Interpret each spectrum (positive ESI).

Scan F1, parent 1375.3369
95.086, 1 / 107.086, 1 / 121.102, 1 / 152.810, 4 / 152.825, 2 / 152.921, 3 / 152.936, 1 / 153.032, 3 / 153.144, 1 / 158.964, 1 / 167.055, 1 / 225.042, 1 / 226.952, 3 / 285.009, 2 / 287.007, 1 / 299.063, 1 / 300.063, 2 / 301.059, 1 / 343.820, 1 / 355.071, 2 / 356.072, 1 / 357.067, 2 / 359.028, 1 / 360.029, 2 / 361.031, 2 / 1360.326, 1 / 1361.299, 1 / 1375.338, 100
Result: Low-mass fragments fit 121.102 C9H13+, 107.086 C8H11+, 95.086 C7H11+. Retention 700 s.

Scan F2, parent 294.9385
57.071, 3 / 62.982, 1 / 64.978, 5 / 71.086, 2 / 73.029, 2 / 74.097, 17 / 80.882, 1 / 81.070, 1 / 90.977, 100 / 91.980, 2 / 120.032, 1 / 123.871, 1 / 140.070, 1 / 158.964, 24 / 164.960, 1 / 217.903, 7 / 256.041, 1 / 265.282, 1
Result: Reads as inorganic or metal-containing ion. Confidence 0.80. Retention 702 s.

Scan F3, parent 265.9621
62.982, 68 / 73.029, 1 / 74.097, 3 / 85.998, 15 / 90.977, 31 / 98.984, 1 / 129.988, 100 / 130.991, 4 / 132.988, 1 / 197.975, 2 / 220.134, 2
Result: Reads as inorganic or metal-containing ion. Confidence 0.80. Retention 702 s.

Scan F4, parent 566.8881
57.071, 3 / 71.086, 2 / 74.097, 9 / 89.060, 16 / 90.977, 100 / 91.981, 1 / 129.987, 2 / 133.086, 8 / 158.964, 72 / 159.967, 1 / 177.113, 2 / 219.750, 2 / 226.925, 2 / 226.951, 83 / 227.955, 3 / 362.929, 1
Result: Reads as inorganic or metal-containing ion. Confidence 0.80. Retention 699 s.

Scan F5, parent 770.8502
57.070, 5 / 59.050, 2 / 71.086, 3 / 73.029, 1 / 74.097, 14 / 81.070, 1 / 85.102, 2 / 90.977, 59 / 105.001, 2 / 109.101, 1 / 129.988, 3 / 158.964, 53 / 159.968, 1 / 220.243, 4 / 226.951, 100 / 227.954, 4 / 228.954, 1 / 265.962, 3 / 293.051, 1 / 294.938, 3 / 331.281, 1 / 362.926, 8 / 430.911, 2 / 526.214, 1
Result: Low-mass fragments fit 74.097 C4H12N+, 57.070 C4H9+. Retention 700 s.

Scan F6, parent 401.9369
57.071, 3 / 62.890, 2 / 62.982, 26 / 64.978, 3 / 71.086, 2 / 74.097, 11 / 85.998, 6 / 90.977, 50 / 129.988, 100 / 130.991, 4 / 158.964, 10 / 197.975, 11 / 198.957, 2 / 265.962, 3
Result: Reads as inorganic or metal-containing ion. Confidence 0.80. Retention 703 s.

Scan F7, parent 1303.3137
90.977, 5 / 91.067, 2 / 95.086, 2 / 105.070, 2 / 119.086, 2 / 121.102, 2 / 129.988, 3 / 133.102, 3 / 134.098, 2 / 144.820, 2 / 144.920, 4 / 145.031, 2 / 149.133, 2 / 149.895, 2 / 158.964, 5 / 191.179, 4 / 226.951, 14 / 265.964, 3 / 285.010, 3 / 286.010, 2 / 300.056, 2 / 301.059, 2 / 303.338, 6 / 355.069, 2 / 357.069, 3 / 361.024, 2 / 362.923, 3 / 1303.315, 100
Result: Low-mass fragments fit 149.133 C11H17+, 133.102 C10H13+, 121.102 C9H13+, 119.086 C9H11+, 105.070 C8H9+, 95.086 C7H11+. Retention 702 s.

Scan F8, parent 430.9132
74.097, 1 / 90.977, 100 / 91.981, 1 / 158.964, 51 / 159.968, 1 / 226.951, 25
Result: Probably not a sample metabolite as such: salt cluster ion, C6H6O12Na7+. Confidence 0.84. Retention 701 s.

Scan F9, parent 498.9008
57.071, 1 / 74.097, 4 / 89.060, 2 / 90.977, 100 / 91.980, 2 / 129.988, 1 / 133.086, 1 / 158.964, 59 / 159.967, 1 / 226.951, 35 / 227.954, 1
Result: Probably not a sample metabolite as such: salt cluster ion, C7H3O10F6Na6+. Confidence 0.96. Retention 703 s.

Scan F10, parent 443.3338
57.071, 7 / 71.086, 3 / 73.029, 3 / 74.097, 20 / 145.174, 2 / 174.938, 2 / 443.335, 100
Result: Ion formula C23H48NaO6+; adduct and structure open. Another ion of the same compound would help confirm this. Retention 701 s.

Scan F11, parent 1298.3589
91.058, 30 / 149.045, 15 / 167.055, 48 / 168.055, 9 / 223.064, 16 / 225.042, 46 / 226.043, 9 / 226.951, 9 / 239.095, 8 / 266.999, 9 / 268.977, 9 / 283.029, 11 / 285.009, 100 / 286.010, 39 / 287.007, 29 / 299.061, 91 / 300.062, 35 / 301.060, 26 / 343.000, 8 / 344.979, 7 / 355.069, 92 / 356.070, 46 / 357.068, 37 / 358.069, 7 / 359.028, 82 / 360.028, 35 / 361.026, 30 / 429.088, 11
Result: Reads as siloxane background ion. Confidence 0.95. Retention 703 s.

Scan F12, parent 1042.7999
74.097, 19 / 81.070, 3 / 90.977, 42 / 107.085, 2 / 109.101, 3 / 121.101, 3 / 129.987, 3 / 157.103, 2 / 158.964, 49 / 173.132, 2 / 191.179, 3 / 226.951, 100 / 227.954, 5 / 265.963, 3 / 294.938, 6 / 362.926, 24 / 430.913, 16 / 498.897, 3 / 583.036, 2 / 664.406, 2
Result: Probably not a sample metabolite as such: salt cluster ion, C15H11O26F6Na14+. Confidence 0.90. Retention 702 s.

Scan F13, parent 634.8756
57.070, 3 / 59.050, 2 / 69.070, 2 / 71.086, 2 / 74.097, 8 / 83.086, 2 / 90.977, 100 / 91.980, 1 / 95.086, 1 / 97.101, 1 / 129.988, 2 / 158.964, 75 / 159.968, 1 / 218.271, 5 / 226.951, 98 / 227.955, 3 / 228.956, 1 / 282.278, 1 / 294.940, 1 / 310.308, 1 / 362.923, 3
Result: Reads as inorganic or metal-containing ion. Confidence 0.80. Retention 703 s.

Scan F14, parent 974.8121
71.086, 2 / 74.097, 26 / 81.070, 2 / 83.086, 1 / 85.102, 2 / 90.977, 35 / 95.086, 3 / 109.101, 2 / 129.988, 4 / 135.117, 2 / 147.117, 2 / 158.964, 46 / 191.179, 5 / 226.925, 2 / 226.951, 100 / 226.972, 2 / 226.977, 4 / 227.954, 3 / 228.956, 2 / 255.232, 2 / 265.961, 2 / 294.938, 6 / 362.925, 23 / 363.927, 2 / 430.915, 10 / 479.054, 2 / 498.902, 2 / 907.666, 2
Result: Probably not a sample metabolite as such: salt cluster ion, C14H10O24F6Na13+. Confidence 0.88. Retention 700 s.

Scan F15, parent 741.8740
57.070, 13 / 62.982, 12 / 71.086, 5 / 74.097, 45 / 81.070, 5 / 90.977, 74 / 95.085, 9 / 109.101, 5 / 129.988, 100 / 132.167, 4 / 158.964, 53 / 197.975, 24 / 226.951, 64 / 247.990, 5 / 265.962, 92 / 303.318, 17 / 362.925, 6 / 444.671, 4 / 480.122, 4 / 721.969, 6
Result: Low-mass fragments fit 109.101 C8H13+, 95.085 C7H11+, 74.097 C4H12N+, 71.086 C5H11+, 57.070 C4H9+. Retention 702 s.

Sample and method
Source given for the study: environmental samples
Acquired on: Q Exactive HF
Preparation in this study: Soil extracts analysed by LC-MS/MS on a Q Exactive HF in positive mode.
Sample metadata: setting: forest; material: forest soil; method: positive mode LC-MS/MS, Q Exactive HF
Dataset: Tuebingen Forest Soil Meta-Metabolome
Keywords: Soil, Meta-Metabolome
Accession: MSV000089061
